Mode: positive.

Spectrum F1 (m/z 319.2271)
69.0713:9 81.0706:25[C6H9+] 91.0550:8[C7H7+] 93.0703:28[C7H9+] 95.0852:40[C7H11+] 97.0290:34[C5H5O2+] 105.0712:25 107.0855:47[C8H11+] 109.1011:28[C8H13+] 111.0790:11 115.0391:30[C5H7O3+] 119.0859:46[C9H11+] 120.0889:10 121.1018:59[C9H13+] 122.1043:9 123.1153:16 131.0877:10 133.1004:41[C10H13+] 135.1152:48 137.1313:15 145.1021:34[C11H13+] 147.0779:10 147.1166:43[C11H15+] 157.1035:13 159.1164:20[C12H15+] 161.1307:18 173.1327:14[C13H17+] 187.1466:9 189.1631:59[C14H21+] 190.1657:10 191.1068:8[C12H15O2+] 191.1795:39[C14H23+] 201.1629:10[C15H21+] 209.1505:100 255.2101:11[C19H27+] 301.2188:9
Interpretation: C20H31O3+; most likely C20H30O3 as [M+H]+. No structure assigned. Confidence 0.82. RT = 6.0 min.
Ranked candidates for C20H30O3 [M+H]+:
  CC1(C)CCCC2(C)C1CCC1(C)OC(C(C=O)=CC=O)CC12, p=0.10
  CC1(C)CCCC23COC(C)(CCC12)C3CC=C(C=O)CC=O, p=0.06
  not listed, p=0.84

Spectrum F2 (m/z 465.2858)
93.0700:26[C7H9+] 95.0858:26[C7H11+] 107.0869:23 109.1016:24[C8H13+] 111.0814:16 119.0857:17[C9H11+] 121.1010:90[C9H13+] 122.1050:14 123.1163:15[C9H15+] 131.0875:16 133.1006:27[C10H13+] 135.1157:38 145.1006:17[C11H13+] 147.1159:34[C11H15+] 149.1318:87[C11H17+] 157.1019:13[C12H13+] 159.1168:24[C12H15+] 161.1326:25[C12H17+] 163.1475:30[C12H19+] 171.1155:14 173.1317:20[C13H17+] 175.1495:15 187.1472:29[C14H19+] 189.1619:22 193.1230:13[C12H17O2+] 201.1648:18 203.1788:26[C15H23+] 211.1501:13 227.1786:13[C17H23+] 229.1963:23 233.1551:12 257.2274:55 267.2122:14 285.2192:19 303.2310:100[C20H31O2+] 304.2366:28
Interpretation: Ion formula probably C26H41O7+. Confidence 0.52. RT = 6.0 min

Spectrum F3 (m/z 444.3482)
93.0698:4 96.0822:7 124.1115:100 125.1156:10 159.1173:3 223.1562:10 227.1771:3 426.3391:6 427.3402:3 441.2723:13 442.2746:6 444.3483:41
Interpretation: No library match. Tentative formulas, best first: C28H46NO3+ (score 0.91, explains 49%). Top candidate: [M+H]+ of C28H45NO3. Small ions: 124.1115 C8H14N+. RT = 6.3 min

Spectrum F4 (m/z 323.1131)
117.0329:13[C8H5O+] 134.0346:4 145.0276:69[C9H5O2+] 146.0333:3 149.0591:18[C9H9O2+] 150.0585:4 177.0544:100[C10H9O3+] 178.0584:8
Interpretation: [M+H-H2O]+ of C16H20O8; a weak lead is COc1cc(C=CC(=O)OC2C(C)OC(O)C(O)C2O)ccc1O or something close to it. Confidence 0.52. RT = 6.3 min.
Ranked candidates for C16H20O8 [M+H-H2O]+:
  COc1cc(C=CC(=O)OC2C(C)OC(O)C(O)C2O)ccc1O, p=0.23
  COc1cc(C=CC(=O)OC2C(O)C(C)OC(O)C2O)ccc1O, p=0.06
  COc1cc(C=CC(=O)OC2C(O)OC(C)C(O)C2O)ccc1O, p=0.06
  not listed, p=0.65

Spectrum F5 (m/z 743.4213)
85.0283:40[C4H5O2+] 93.0697:14[C7H9+] 107.0868:23 109.0997:22 119.0859:15[C9H11+] 121.0991:17 129.0545:100[C6H9O3+] 135.1180:29 145.0984:17 147.0655:43[C6H11O4+] 147.1159:29[C11H15+] 149.1321:36[C11H17+] 153.0548:19[C8H9O3+] 159.1164:22[C12H15+] 161.1330:17[C12H17+] 163.1487:29[C12H19+] 173.1306:12 175.1473:20[C13H19+] 177.1650:15 189.1633:27[C14H21+] 199.1475:16[C15H19+] 201.1605:24 203.1791:23[C15H23+] 215.1799:16[C16H23+] 239.0914:14[C12H15O5+] 257.2276:16 269.2255:26[C20H29+] 271.2414:70[C20H31+] 272.2443:17 289.2542:14 293.1203:13 381.2791:24[C26H37O2+] 399.2885:20[C26H39O3+] 417.3006:56[C26H41O4+] 418.3032:15 437.1953:20
Interpretation: C38H63O14+; most likely C38H62O14 as [M+H]+. No structure assigned. Confidence 0.76. RT = 6.6 min

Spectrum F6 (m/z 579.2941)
81.0716:5 85.0274:8[C4H5O2+] 98.9855:16 107.0853:10[C8H11+] 109.1006:13[C8H13+] 111.0439:10[C6H7O2+] 119.0852:4[C9H11+] 121.0999:8 123.1143:8 129.0541:5[C6H9O3+] 131.0844:5 133.1041:7 135.1177:9[C10H15+] 143.0848:4[C11H11+] 149.1315:6[C11H17+] 151.1410:5 155.0098:100[C3H8O5P+] 159.1150:8 163.1490:7[C12H19+] 173.1329:7[C13H17+] 175.1473:7[C13H19+] 189.1604:7 245.2247:16 246.2281:6 257.2282:5 263.2386:25 264.2388:10 317.0663:7[C16H13O7+] 337.2719:31 338.2741:6
Interpretation: Ion formula probably C27H48O11P+. Another ion of the same compound would help confirm this. Confidence 0.75. RT = 6.6 min

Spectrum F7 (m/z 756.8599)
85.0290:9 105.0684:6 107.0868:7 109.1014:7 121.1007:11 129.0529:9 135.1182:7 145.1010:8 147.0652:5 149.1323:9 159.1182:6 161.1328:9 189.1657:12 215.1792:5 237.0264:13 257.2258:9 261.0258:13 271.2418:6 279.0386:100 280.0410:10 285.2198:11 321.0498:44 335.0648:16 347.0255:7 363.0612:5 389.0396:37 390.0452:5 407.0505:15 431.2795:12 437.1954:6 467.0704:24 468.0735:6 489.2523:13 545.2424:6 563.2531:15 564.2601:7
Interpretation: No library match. Formula: undetermined. Small ions: 161.1328 C12H17+, 149.1323 C11H17+, 147.0652 C6H11O4+, 145.1010 C11H13+, 121.1007 C9H13+, 109.1014 C8H13+, 85.0290 C4H5O2+. RT = 6.7 min

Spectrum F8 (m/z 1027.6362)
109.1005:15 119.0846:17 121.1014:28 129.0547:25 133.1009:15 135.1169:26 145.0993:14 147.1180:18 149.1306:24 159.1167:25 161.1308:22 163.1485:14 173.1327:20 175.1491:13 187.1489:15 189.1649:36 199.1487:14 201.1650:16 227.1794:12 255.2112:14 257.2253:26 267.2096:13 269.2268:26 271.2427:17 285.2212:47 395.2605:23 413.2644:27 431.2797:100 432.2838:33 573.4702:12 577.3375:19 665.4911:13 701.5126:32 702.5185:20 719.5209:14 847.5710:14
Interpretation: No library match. Formula: undetermined. Losses from the precursor: C6H12O6 to 847.5710. Small ions: 173.1327 C13H17+, 163.1485 C12H19+, 159.1167 C12H15+, 135.1169 C10H15+, 133.1009 C10H13+, 129.0547 C6H9O3+, 121.1014 C9H13+. RT = 6.7 min

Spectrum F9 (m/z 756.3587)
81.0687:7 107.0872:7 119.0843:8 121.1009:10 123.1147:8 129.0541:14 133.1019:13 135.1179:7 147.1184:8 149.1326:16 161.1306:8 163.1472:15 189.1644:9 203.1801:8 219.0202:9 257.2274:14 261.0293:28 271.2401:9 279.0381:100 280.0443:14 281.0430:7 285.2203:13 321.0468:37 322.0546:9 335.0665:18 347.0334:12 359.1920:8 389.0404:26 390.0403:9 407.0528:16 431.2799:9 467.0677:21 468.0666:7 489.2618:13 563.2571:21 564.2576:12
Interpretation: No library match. Formula: undetermined. Small ions: 149.1326 C11H17+, 121.1009 C9H13+. RT = 6.7 min

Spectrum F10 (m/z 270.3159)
107.0830:4 156.1754:5[C10H22N+] 158.1902:44[C10H24N+] 159.1167:6 159.1942:3 270.3167:100[C18H40N+ precursor]
Interpretation: [M]+ of C18H40N; best candidate, uncertain: Dimethyldioctylammonium, CCCCCCCC[N+](C)(C)CCCCCCCC. Likely class: Organonitrogen compounds. Confidence 0.59. RT = 6.7 min.
Ranked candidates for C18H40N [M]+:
  Dimethyldioctylammonium, CCCCCCCC[N+](C)(C)CCCCCCCC, p=0.59
  not listed, p=0.41

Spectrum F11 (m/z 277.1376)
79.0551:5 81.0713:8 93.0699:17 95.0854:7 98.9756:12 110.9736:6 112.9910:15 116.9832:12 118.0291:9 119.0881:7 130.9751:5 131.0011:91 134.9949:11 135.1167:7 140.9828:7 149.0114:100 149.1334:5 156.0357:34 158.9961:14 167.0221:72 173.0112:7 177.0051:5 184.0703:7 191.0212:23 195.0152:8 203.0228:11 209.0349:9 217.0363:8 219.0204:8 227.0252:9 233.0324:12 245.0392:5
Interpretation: Likely calcium adduct ion: CaC11H27NO2S+. Confidence 0.58. RT = 6.9 min

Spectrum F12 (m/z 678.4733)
184.0733:100[C5H15NO4P+] 185.0770:10 678.4638:11[C35H69NO9P+ precursor]
Interpretation: Likely the lipid PC 27:1;O (C35H68NO9P, [M+H]+). Confidence 0.71. RT = 8.7 min

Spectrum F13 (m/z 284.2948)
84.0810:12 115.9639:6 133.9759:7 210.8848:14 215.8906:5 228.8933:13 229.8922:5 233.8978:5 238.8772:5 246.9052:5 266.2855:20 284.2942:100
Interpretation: C18H38NO+; most likely C18H37NO as [M+H]+. No structure assigned. RT = 9.9 min

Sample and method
Source given for the study: food metagenome
Mass spectrometer: maXis
Preparation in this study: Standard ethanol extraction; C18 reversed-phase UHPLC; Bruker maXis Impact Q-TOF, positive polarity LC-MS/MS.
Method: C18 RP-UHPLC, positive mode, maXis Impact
Material: green chili pepper
Treatment: raw
Extract: ethanol
Title: GFOP - Food - Plate12 fruit vegetable
Keywords: Global FoodOmics, food, fruit, vegetable, GFOP, metabolome
